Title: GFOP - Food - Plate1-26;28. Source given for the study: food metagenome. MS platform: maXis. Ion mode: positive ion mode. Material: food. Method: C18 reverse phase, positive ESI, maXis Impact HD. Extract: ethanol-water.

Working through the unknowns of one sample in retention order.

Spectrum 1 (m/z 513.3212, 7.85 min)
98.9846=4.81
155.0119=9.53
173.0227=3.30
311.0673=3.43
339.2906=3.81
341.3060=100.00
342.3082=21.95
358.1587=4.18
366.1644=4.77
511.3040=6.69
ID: Probably LPG 18:0, C24H49O9P, as [M+H]+. Confidence 0.73.
Fragment ions: m/z 98.9846 H4O4P+; m/z 341.3060 C21H41O3+

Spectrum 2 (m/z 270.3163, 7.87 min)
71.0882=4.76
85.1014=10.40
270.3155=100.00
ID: The ion is C18H40N+. Likely class: Organonitrogen compounds. Confidence 1.00.
Fragment ions: m/z 85.1014 C6H13+; m/z 270.3155 precursor

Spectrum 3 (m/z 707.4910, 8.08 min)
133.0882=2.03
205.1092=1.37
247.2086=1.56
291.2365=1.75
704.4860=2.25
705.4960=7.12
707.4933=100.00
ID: Best ion formula, uncertain: C35H72NaO12+. This ion alone may not settle the call.

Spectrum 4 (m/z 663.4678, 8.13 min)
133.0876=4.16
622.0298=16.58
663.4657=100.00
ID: Best ion formula, uncertain: C33H68NaO11+. This ion alone may not settle the call.

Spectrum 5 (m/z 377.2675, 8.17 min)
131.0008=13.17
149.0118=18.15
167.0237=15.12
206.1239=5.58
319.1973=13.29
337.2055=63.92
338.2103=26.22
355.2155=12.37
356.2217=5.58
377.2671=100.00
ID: The ion is C21H38NaO4+. This ion alone may not settle the call. Much of the strong signal is not assigned to this ion.

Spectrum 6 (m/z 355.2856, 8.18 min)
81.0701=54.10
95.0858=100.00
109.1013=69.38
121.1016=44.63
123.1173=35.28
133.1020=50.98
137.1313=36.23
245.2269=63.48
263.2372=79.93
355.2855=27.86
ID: Likely formula C21H38O4 ([M+H]+, ion C21H39O4+). Confidence 0.95.
Fragment ions: m/z 81.0701 C6H9+; m/z 95.0858 C7H11+; m/z 109.1013 C8H13+; m/z 121.1016 C9H13+; m/z 123.1173 C9H15+; m/z 133.1020 C10H13+; m/z 245.2269 C18H29+; m/z 263.2372 C18H31O+ loss of C3H8O3; m/z 355.2855 precursor

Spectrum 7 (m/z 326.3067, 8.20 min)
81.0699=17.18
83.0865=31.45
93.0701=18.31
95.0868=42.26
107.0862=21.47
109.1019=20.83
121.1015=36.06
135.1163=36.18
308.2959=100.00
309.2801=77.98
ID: A weak lead: NAE 18:1, C20H39NO2, [M+H]+. Confidence 0.52.
Fragment ions: m/z 81.0699 C6H9+; m/z 83.0865 C6H11+; m/z 93.0701 C7H9+; m/z 107.0862 C8H11+; m/z 109.1019 C8H13+; m/z 121.1015 C9H13+; m/z 135.1163 C10H15+; m/z 308.2959 C20H38NO+ loss of H2O; m/z 309.2801 C20H37O2+ loss of NH3

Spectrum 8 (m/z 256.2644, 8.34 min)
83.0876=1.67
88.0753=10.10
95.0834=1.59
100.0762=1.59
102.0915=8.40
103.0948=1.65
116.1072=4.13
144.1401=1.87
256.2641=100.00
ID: Likely Palmitamide, CCCCCCCCCCCCCCCC(N)=O or a close isomer (C16H33NO, [M+H]+). Likely class: Fatty Acyls. Confidence 0.76.
Chance of each structure for C16H33NO [M+H]+: Palmitamide, CCCCCCCCCCCCCCCC(N)=O, p=0.76; other, p=0.24
Fragment ions: m/z 88.0753 C4H10NO+; m/z 100.0762 C5H10NO+; m/z 102.0915 C5H12NO+; m/z 116.1072 C6H14NO+; m/z 256.2641 precursor

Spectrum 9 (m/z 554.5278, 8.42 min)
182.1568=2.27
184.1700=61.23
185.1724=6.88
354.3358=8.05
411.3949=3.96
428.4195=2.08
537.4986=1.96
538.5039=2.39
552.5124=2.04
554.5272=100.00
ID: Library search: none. Tentative formulas, best first: C33H68N3O3+ (score 0.52, explains 67%); C38H68NO+ (score 0.31, explains 42%). The first would be C33H67N3O3 as [M+H]+. Under C33H68N3O3+: assigned ions: 411.3949 C25H51N2O2+, 354.3358 C22H44NO2+, 184.1700 C11H22NO+.

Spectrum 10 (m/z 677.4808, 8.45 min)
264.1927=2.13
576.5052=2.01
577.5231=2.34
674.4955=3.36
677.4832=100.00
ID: Best ion formula, uncertain: C34H70NaO11+. This ion alone may not settle the call.

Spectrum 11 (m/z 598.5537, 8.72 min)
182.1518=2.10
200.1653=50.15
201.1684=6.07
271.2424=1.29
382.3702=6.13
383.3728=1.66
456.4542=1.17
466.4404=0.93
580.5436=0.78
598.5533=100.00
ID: Best ion formula, uncertain: C35H72N3O4+. Confidence 0.50.
Fragment ions: m/z 200.1653 C11H22NO2+; m/z 382.3702 C24H48NO2+; m/z 598.5533 precursor

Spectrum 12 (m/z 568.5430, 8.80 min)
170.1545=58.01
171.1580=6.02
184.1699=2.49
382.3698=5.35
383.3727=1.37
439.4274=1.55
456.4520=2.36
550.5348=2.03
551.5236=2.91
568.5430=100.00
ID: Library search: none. Tentative formulas, best first: C39H70NO+ (score 0.62, explains 48%); C34H70N3O3+ (score 0.28, explains 65%). The first would be C39H69NO as [M+H]+. Under C39H70NO+: assigned ions: 184.1699 C11H22NO+, 170.1545 C10H20NO+.

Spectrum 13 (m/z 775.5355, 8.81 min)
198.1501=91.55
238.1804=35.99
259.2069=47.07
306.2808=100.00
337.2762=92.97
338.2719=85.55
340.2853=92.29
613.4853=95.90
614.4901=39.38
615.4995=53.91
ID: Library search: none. No formula scored well. Neutral losses: C6H10O5 to 613.4853.

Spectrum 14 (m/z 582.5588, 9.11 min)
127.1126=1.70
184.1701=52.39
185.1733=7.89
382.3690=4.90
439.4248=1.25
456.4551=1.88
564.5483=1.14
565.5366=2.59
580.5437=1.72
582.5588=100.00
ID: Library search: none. Tentative formulas, best first: C40H72NO+ (score 0.59, explains 58%); C35H72N3O3+ (score 0.18, explains 64%). The first would be C40H71NO as [M+H]+. Under C40H72NO+: fragment formulas: 565.5366 C40H69O+, 184.1701 C11H22NO+.

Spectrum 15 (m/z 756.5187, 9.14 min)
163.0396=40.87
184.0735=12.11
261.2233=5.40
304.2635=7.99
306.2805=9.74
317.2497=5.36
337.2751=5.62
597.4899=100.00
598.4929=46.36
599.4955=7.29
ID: A weak lead: PE 36:4;O, C41H74NO9P, [M+H]+. Confidence 0.58.
Fragment ions: m/z 163.0396 C9H7O3+; m/z 184.0735 C5H15NO4P+; m/z 261.2233 C18H29O+; m/z 304.2635 C20H34NO+; m/z 306.2805 C20H36NO+; m/z 317.2497 C21H33O2+; m/z 337.2751 C21H37O3+

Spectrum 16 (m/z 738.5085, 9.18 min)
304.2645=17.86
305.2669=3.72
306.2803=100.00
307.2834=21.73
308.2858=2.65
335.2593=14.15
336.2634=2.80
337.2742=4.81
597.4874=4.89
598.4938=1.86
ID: [M+H]+ of C41H72NO8P; a weak lead is CCC=CCC=CCC=CCCCCCCCC(=O)OCC(O)COP(=O)(O)OCCNC(=O)CCCCCCCC=CCC=CCCCCC or something close to it. Confidence 0.51.
Chance of each structure for C41H72NO8P [M+H]+: CCC=CCC=CCC=CCCCCCCCC(=O)OCC(O)COP(=O)(O)OCCNC(=O)CCCCCCCC=CCC=CCCCCC, p=0.51; other, p=0.49
Fragment ions: m/z 304.2645 C20H34NO+; m/z 306.2803 C20H36NO+; m/z 335.2593 C21H35O3+; m/z 337.2742 C21H37O3+

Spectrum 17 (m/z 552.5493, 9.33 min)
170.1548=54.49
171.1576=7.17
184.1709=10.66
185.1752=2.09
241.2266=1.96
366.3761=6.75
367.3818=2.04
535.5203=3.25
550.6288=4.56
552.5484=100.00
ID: Likely formula C34H69N3O2 ([M+H]+, ion C34H70N3O2+). Confidence 0.79.
Chance of each structure for C34H69N3O2 [M+H]+: CCCCCCCCCCCCCCCCCCCC(=O)NCCCCNCCCNC(=O)CCCCCC (in silico), p=0.12; other, p=0.88
Fragment ions: m/z 170.1548 C10H20NO+; m/z 184.1709 C11H22NO+; m/z 366.3761 C24H48NO+; m/z 535.5203 C34H67N2O2+ loss of NH3; m/z 552.5484 precursor

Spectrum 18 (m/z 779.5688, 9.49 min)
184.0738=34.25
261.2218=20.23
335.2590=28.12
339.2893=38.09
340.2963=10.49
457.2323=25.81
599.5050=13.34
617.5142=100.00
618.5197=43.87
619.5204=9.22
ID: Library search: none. No formula scored well. Neutral losses: C6H10O5 to 617.5142, C6H12O6 to 599.5050.

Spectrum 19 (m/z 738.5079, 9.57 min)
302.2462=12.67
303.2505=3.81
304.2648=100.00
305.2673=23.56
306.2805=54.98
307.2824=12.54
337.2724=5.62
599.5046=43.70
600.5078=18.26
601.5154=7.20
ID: [M+H]+ of C41H72NO8P; a weak lead is LNAPE 36:5|LNAPE 18:2/N-18:3, CCC=CCC=CCC=CCCCCCCCC(=O)NCCOP(=O)(O)OCC(O)COC(=O)CCCCCCCC=CCC=CCCCCC or something close to it. Confidence 0.62.
Chance of each structure for C41H72NO8P [M+H]+: LNAPE 36:5|LNAPE 18:2/N-18:3, CCC=CCC=CCC=CCCCCCCCC(=O)NCCOP(=O)(O)OCC(O)COC(=O)CCCCCCCC=CCC=CCCCCC, p=0.62; other, p=0.38
Fragment ions: m/z 304.2648 C20H34NO+; m/z 306.2805 C20H36NO+; m/z 599.5046 C39H67O4+

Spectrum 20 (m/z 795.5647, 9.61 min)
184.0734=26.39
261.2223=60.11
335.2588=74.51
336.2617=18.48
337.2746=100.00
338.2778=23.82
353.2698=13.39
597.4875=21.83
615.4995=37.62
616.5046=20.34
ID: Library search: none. No formula scored well. Neutral losses: C6H12O6 to 615.4995.

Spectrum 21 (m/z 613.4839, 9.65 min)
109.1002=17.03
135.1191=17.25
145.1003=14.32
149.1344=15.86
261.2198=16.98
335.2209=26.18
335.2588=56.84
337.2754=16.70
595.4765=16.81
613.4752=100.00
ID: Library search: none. No formula scored well.

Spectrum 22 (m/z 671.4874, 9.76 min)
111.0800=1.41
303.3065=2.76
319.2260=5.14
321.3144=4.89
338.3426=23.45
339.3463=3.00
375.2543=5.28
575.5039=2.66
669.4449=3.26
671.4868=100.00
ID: Best ion formula, uncertain: C39H68NaO7+. The call may need more than this one scan.

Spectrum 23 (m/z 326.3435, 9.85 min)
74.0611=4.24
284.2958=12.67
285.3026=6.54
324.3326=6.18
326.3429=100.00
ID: Likely formula C21H43NO ([M+H]+, ion C21H44NO+). Confidence 0.89.
Fragment ions: m/z 74.0611 C3H8NO+; m/z 284.2958 C18H38NO+ loss of C3H6; m/z 326.3429 precursor

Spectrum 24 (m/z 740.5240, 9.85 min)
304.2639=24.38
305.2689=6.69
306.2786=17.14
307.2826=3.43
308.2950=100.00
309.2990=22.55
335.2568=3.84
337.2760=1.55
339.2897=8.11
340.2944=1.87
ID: [M+H]+ of C41H74NO8P; a weak lead is CCC=CCC=CCC=CCCCCCCCC(=O)OCC(O)COP(=O)(O)OCCNC(=O)CCCCCCCC=CCCCCCCCC or something close to it. Confidence 0.53.
Chance of each structure for C41H74NO8P [M+H]+: CCC=CCC=CCC=CCCCCCCCC(=O)OCC(O)COP(=O)(O)OCCNC(=O)CCCCCCCC=CCCCCCCCC, p=0.40; other, p=0.60
Fragment ions: m/z 304.2639 C20H34NO+; m/z 306.2786 C20H36NO+; m/z 308.2950 C20H38NO+; m/z 339.2897 C21H39O3+

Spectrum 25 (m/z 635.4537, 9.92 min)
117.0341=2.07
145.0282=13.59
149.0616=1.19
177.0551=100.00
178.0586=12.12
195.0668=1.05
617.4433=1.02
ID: [M+H]+ of C37H62O8; a weak lead is COc1cc(C=CC(=O)OCCCCCCCCCCCCCCCCCCCCCCCC(=O)OCC(O)CO)ccc1O or something close to it. Likely class: Cinnamic acids and derivatives. Confidence 0.52.
Chance of each structure for C37H62O8 [M+H]+: COc1cc(C=CC(=O)OCCCCCCCCCCCCCCCCCCCCCCCC(=O)OCC(O)CO)ccc1O, p=0.24; COc1cc(C=CC(=O)OCC(O)COC(=O)CCCCCCCCCCCCCCCCCCCCCCCO)ccc1O (in silico), p=0.03; other, p=0.73
Fragment ions: m/z 145.0282 C9H5O2+; m/z 177.0551 C10H9O3+

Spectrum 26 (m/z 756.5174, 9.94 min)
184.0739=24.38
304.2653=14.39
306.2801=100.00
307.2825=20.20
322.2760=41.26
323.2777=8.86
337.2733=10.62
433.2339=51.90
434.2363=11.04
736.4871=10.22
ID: Best ion formula, uncertain: C41H75NO9P+. Confidence 0.67.
Chance of each structure for C41H74NO9P [M+H]+: CCCCCC=CCC=CCCCCCCCC(=O)NCCOP(=O)(O)OCC(COC(C)=O)OC(=O)CCCCC=CCCCCCCCCC, p=0.13; CCCCCC=CCC=CCCCCCCCC(=O)NCCOP(=O)(O)OCC(COC(=O)CCCCC=CCCCCCCCCC)OC(C)=O, p=0.07; CCCCC=CCCCCCCCC(=O)OC(COC(=O)CCC)COP(=O)(O)OCCNC(=O)CCCCCCCC=CCC=CCCCCC, p=0.07; CCCCC=CCCCCCCCC(=O)OCC(COP(=O)(O)OCCNC(=O)CCCCCCCC=CCC=CCCCCC)OC(=O)CCC, p=0.03; other, p=0.70
Fragment ions: m/z 184.0739 C5H15NO4P+; m/z 304.2653 C20H34NO+; m/z 306.2801 C20H36NO+; m/z 322.2760 C20H36NO2+; m/z 337.2733 C21H37O3+; m/z 433.2339 C21H38O7P+

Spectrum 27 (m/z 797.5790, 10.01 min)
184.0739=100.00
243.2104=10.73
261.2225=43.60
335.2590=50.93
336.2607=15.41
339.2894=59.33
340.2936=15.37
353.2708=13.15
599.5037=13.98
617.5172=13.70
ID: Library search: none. No formula scored well. Neutral losses: C6H12O6 to 617.5172.

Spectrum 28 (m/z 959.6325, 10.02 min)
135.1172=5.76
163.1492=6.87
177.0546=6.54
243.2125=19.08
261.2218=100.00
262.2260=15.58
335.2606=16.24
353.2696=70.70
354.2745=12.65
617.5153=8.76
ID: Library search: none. No formula scored well. Fragments with one fitting formula: 163.1492 C12H19+, 135.1172 C10H15+.

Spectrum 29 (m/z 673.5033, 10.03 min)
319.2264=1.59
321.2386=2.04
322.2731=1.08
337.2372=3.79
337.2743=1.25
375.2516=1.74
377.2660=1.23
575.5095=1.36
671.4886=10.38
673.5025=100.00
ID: Best ion formula, uncertain: C39H70NaO7+.

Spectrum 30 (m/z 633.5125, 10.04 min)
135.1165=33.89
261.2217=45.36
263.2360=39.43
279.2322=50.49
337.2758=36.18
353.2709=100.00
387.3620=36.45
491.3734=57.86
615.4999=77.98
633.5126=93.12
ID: Best ion formula, uncertain: C39H69O6+. Confidence 0.59.
Fragment ions: m/z 135.1165 C10H15+; m/z 261.2217 C18H29O+; m/z 263.2360 C18H31O+; m/z 279.2322 C18H31O2+; m/z 337.2758 C21H37O3+; m/z 353.2709 C21H37O4+; m/z 387.3620 C27H47O+; m/z 491.3734 C30H51O5+; m/z 615.4999 C39H67O5+ loss of H2O; m/z 633.5126 precursor

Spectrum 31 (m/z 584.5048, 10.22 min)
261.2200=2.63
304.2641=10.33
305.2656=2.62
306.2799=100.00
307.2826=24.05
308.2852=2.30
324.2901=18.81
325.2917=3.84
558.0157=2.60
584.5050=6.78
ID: Likely formula C38H65NO3 ([M+H]+, ion C38H66NO3+). Confidence 0.83.
Chance of each structure for C38H65NO3 [M+H]+: CCC=CCC=CCC=CCCCCCCCC(=O)NCCOC(=O)CCCCCCCC=CCC=CCCCCC (in silico), p=0.11; other, p=0.89
Fragment ions: m/z 304.2641 C20H34NO+; m/z 306.2799 C20H36NO+; m/z 324.2901 C20H38NO2+; m/z 584.5050 precursor

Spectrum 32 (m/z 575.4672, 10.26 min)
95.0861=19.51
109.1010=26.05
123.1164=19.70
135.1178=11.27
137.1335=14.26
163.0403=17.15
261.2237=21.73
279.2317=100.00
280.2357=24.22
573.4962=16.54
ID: Best ion formula, uncertain: C36H63O5+. This ion alone may not settle the call. Confidence 0.67.
Fragment ions: m/z 95.0861 C7H11+; m/z 109.1010 C8H13+; m/z 123.1164 C9H15+; m/z 135.1178 C10H15+; m/z 137.1335 C10H17+; m/z 163.0403 C9H7O3+; m/z 279.2317 C18H31O2+

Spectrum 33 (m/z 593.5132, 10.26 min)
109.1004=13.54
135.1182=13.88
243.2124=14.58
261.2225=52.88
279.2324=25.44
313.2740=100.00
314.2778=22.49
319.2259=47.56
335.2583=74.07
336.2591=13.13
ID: Likely formula C37H68O5 ([M+H]+, ion C37H69O5+). A better scan would help confirm this. Confidence 0.90.
Fragment ions: m/z 243.2124 C18H27+; m/z 261.2225 C18H29O+; m/z 279.2324 C18H31O2+; m/z 313.2740 C19H37O3+; m/z 319.2259 C20H31O3+; m/z 335.2583 C21H35O3+

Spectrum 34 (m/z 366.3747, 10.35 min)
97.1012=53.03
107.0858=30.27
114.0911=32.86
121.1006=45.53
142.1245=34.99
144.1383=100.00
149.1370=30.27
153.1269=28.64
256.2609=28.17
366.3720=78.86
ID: The ion is C24H48NO+. Confidence 0.95.
Fragment ions: m/z 97.1012 C7H13+; m/z 107.0858 C8H11+; m/z 114.0911 C6H12NO+; m/z 121.1006 C9H13+; m/z 144.1383 C8H18NO+; m/z 153.1269 C10H17O+; m/z 366.3720 precursor
